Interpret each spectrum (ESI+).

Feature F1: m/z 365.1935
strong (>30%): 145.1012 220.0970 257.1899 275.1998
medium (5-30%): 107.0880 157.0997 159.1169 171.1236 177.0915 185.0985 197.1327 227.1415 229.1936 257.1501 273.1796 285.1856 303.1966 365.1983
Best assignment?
Small ions: 171.1236 C7H15N4O+, 159.1169 C12H15+, 145.1012 C11H13+. Retention time: 3.3 min.

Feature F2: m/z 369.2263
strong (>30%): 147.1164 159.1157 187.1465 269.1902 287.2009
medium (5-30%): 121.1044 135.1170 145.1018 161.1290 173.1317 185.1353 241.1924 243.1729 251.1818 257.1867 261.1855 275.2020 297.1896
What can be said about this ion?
Ion C20H33O6+, likely [M+H]+ of C20H32O6; structure open. Retention time: 4.0 min.

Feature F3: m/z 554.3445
strong (>30%): 184.0735 [C5H15NO4P+]
medium (5-30%): 104.1078 [C5H14NO+] 222.0889 [C8H17NO4P+] 256.0939 [C8H19NO6P+] 312.1208 [C11H23NO7P+] 337.1571 520.3458
weak (<5%): 107.0888 185.0738 209.1186 226.0814 299.1104 424.2029 424.2398
Annotation?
Ion C26H53NO9P+, likely [M+H]+ of C26H52NO9P; structure open. Class: Glycerophospholipids. Retention time: 5.2 min.
Ranked candidates for C26H52NO9P [M+H]+: CC(=O)OC(COCCCCCCCCCCCCCCCC(=O)O)COP(=O)([O-])OCC[N+](C)(C)C: 0.24 | CCCCCCCCC1OC1CCCCCCCC(=O)OCC(COP(=O)([O-])OCC[N+](C)(C)C)OO (in silico): 0.05 | something else: 0.71

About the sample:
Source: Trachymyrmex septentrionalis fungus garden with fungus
Mass spectrometer: maXis
Material: fungus garden
Method: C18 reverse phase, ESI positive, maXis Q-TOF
Strain: JKS1884
Extract: dichloromethane-methanol 2:1
Study: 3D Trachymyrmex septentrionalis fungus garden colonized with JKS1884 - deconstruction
